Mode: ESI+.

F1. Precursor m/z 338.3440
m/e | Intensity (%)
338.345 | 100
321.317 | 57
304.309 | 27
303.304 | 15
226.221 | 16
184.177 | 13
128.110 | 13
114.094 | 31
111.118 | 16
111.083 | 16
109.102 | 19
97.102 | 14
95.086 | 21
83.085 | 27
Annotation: Tentatively the lipid FA 22:1 amide (C22H43NO, [M+H]+). tR 488 s.

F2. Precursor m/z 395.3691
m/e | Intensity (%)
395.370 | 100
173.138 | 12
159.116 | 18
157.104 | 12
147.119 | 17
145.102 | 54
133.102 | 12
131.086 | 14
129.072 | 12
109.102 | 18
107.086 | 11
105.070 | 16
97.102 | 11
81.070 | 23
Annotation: Ion formula probably C29H47+. Class: Steroids and steroid derivatives. Estimated probability 0.88. tR 489 s.
Structure candidates, most likely first: Ikshusterol, CCC(CCC(C)C1CCC2C3C(O)C=C4CC(O)CCC4(C)C3CCC12C)C(C)C as [M+H-2H2O]+, p=14%; CC=C(CCC(C)C1CCC2C3CC=C4C=CCCC4(C)C3CCC12C)C(C)C as [M+H]+, p=14%; CCC(C=CC(C)C1CCC2C3C=CC45CC4CCC5(C)C3CCC12C)C(C)C as [M+H]+, p=11%; CCC(C=CC(C)C1CCC2C3CC=C4C=CCCC4(C)C3CCC12C)C(C)C as [M+H]+, p=10%; something else, p=51%
Peak formulas, by exact mass: 81.070 = C6H9+; 97.102 = C7H13+; 105.070 = C8H9+; 107.086 = C8H11+; 109.102 = C8H13+; 131.086 = C10H11+; 133.102 = C10H13+; 145.102 = C11H13+; 147.119 = C11H15+; 395.370 = C29H47+ precursor

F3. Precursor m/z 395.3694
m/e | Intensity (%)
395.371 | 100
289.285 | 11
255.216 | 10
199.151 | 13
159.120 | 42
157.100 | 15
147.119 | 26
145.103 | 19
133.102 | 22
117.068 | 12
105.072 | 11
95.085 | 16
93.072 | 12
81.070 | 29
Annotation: Composition C29H47+; not identified further. This scan alone may not settle the call. tR 490 s.

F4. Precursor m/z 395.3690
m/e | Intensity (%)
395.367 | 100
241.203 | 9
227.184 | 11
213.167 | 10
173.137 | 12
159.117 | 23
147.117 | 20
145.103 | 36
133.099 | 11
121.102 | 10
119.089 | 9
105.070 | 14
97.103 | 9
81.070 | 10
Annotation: Composition C29H47+; not identified further. tR 491 s.

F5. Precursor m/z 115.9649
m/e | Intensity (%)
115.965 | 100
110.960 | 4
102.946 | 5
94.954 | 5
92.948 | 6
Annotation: Reads as inorganic or metal-containing ion. This scan alone may not settle the call. Estimated probability 0.76. tR 492 s.

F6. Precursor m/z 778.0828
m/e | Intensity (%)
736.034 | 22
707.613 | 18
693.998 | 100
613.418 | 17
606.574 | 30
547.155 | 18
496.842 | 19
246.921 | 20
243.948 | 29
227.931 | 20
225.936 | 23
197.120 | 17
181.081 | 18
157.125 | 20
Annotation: Losses from the precursor: C3H6 to 736.034. tR 492 s.

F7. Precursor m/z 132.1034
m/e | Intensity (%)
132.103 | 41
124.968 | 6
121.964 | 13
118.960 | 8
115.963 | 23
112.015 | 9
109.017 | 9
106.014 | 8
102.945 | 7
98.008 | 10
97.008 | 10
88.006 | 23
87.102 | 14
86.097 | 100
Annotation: [M+H]+ of C6H13NO2; a weak lead is Leucine, CC(C)CC(N)C(=O)O or something close to it. Class: Carboxylic acids and derivatives. This scan alone may not settle the call. Estimated probability 0.53. tR 493 s.
Structure candidates for C6H13NO2 [M+H]+, most likely first: Leucine, CC(C)CC(N)C(=O)O, p=53%; Isoleucine, CCC(C)C(N)C(=O)O, p=10%; something else, p=37%
Peak formulas, by exact mass: 86.097 = C5H12N+ loss of CH2O2; 132.103 = C6H14NO2+ precursor

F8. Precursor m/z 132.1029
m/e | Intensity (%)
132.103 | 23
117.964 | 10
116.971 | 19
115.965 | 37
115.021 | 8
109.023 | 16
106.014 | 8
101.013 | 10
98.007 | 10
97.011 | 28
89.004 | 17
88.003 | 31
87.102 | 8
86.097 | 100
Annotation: Composition C6H14NO2+; not identified further. This scan alone may not settle the call. Much of the strong signal is not assigned to this ion. tR 494 s.

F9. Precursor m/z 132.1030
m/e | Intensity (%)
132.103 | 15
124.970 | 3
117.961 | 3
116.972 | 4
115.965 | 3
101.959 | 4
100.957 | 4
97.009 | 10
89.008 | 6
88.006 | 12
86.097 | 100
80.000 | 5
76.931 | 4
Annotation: [M+H]+ of C6H13NO2; a weak lead is Leucine, CC(C)CC(N)C(=O)O or something close to it. Class: Carboxylic acids and derivatives. Estimated probability 0.65. tR 495 s.
Structure candidates for C6H13NO2 [M+H]+, most likely first: Leucine, CC(C)CC(N)C(=O)O, p=65%; Isoleucine, CCC(C)C(N)C(=O)O, p=6%; something else, p=29%
Peak formulas, by exact mass: 86.097 = C5H12N+ loss of CH2O2; 132.103 = C6H14NO2+ precursor

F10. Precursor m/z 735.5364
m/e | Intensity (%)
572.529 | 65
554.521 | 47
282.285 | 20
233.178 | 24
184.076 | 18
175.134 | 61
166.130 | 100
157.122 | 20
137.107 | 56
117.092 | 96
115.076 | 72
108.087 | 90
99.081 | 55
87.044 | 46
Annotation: Small ions: 117.092 C6H13O2+, 87.044 C4H7O2+. tR 498 s.

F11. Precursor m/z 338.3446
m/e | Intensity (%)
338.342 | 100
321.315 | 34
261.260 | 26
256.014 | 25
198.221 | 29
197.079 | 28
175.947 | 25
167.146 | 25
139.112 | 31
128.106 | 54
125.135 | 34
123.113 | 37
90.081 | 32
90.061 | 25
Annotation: Ion formula probably C22H44NO+. This scan alone may not settle the call. tR 501 s.

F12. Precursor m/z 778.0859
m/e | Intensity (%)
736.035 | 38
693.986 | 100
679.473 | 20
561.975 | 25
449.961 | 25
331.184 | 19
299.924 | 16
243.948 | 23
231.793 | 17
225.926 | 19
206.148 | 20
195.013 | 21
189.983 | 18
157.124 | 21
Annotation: Small ions: 157.124 C9H17O2+. tR 503 s.

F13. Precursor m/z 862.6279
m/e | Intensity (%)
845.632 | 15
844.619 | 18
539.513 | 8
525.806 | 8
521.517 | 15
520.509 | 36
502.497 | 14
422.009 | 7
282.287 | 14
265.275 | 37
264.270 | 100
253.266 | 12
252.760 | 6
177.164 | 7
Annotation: Likely the lipid Hex2Cer 34:1;O2 (C46H87NO13, [M+H]+). Estimated probability 0.87. tR 509 s.
Peak formulas, by exact mass: 177.164 = C13H21+; 264.270 = C18H34N+; 520.509 = C34H66NO2+; 844.619 = C46H86NO12+ loss of H2O; 845.632 = C46H87NO12+•

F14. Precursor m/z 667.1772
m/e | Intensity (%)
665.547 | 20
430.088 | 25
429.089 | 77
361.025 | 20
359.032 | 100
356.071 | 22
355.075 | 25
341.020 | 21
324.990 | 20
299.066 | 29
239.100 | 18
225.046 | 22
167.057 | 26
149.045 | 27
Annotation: Reads as siloxane background ion. Estimated probability 0.95. tR 510 s.

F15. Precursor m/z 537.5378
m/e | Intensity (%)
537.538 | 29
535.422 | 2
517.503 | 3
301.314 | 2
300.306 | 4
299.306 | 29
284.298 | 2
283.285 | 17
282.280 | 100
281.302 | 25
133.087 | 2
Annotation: [M+H]+ of C34H68N2O2; a weak lead is N-[2-(hexadecanoylamino)ethyl]hexadecanamide, CCCCCCCCCCCCCCCC(=O)NCCNC(=O)CCCCCCCCCCCCCCC or something close to it. Class: Fatty Acyls. Estimated probability 0.66. tR 513 s.
Structure candidates for C34H68N2O2 [M+H]+, most likely first: N-[2-(hexadecanoylamino)ethyl]hexadecanamide, CCCCCCCCCCCCCCCC(=O)NCCNC(=O)CCCCCCCCCCCCCCC, p=66%; something else, p=34%
Peak formulas, by exact mass: 282.280 = C18H36NO+; 299.306 = C18H39N2O+; 537.538 = C34H69N2O2+ precursor

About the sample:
Organism: Homo sapiens
Instrument: maXis
Sample metadata: recent antibiotic use: <1 month; material: stool; clinical group: rotavirus vaccine responder; extract: ethanol extraction
Dataset: CMI - UVA Fecal Metabolomics 10.11.2018
Repository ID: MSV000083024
